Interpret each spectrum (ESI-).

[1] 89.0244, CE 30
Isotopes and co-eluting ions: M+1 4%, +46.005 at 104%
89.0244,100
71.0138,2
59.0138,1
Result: [M-H]- of C3H6O3; a weak lead is Glyceraldehyde, O=CC(O)CO or something close to it. Confidence 0.53. Observed at 241 s.
Assigned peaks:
- m/z 89.0244 precursor
- m/z 71.0138 C3H3O2- loss of H2O
- m/z 59.0138 C2H3O2- loss of CH2O
Possible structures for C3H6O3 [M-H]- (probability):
- Lactic acid, CC(O)C(=O)O 30%
- Glyceraldehyde, O=CC(O)CO 23%
- other 47%

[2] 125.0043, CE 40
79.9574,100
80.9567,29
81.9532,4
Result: Reads as inorganic or metal-containing ion. Confidence 0.80. The spectrum may be mixed. Observed at 241 s.

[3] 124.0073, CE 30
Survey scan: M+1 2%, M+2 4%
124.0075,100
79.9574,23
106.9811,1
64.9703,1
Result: Likely Taurine, NCCS(=O)(=O)O (C2H7NO3S, [M-H]-). Confidence 0.77. Observed at 242 s.
Possible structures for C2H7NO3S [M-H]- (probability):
- Taurine, NCCS(=O)(=O)O 77%
- other 23%

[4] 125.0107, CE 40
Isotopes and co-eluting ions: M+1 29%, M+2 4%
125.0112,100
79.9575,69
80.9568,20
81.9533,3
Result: [M-H]- of C2H7NO3S: Taurine, NCCS(=O)(=O)O. The selected precursor is its M+1 isotope peak. Confidence 0.90. Observed at 242 s.

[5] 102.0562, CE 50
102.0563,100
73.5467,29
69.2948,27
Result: Tentative composition C4H8NO2-. This scan alone may not settle the call. Observed at 243 s.

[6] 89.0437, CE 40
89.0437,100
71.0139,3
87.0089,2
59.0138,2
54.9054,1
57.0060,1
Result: Unknown. The spectrum may be mixed. Observed at 243 s.

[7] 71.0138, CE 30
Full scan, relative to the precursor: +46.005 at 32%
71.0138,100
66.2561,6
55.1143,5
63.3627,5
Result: The ion is C3H3O2-. May be an in-source fragment. Observed at 243 s.

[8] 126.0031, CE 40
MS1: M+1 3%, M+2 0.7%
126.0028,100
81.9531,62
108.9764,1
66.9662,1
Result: Reads as inorganic or metal-containing ion. Confidence 0.80. Observed at 245 s.

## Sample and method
MS platform: Thermo Orbitrap Exploris 120
Preparation in this study: Colon (25 mg) homogenised in cold 80% methanol, dried, reconstituted; HILIC ( Premier ZHILIC) on Orbitrap Exploris 120, negative ESI, m/z 70-1050, pooled QC runs.
Run type: pooled QC
Run details: material: Colon; chromatography: HILIC; Premier ZHILIC column (2.1 × 100 mm, 1.7 μm)
Study: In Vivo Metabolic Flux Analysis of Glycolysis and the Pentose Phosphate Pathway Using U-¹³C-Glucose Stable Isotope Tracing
